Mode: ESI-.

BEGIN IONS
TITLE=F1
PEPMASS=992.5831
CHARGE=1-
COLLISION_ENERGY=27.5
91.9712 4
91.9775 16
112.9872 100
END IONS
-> Best ion formula, uncertain: C51H88NNaO14P-. Another ion of the same compound would help confirm this. Estimated probability 0.70. Eluted at 11.8 min.

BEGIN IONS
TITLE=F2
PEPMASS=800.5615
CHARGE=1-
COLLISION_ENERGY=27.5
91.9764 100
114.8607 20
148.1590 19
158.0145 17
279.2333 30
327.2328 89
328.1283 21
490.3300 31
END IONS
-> Best ion formula, uncertain: C47H79NO7P-. Class: Glycerophospholipids. A better scan would help confirm this. Estimated probability 0.75. Eluted at 11.8 min.
Annotated peaks: m/z 279.2333 C18H31O2- | m/z 490.3300 C25H49NO6P-

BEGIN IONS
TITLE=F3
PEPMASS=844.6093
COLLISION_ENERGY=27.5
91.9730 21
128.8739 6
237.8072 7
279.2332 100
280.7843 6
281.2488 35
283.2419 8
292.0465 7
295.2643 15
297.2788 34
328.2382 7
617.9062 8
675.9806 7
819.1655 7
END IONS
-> Best ion formula, uncertain: C46H87NO10P-. Estimated probability 0.66. Eluted at 11.8 min.
Annotated peaks: m/z 279.2332 C18H31O2- | m/z 281.2488 C18H33O2- | m/z 283.2419 C21H31- | m/z 295.2643 C19H35O2- | m/z 297.2788 C19H37O2-

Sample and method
Organism or sample type: Mus musculus
Mass spectrometer: Thermo Q Exactive Orbitrap
Run details: medium: control diet; material: blood plasma; treatment: vehicle; chromatography: Reversed phase; Thermo Acclaim C30 (150 x 2.1mm,3um); diet: ctrl; sample source: Plasma
Study: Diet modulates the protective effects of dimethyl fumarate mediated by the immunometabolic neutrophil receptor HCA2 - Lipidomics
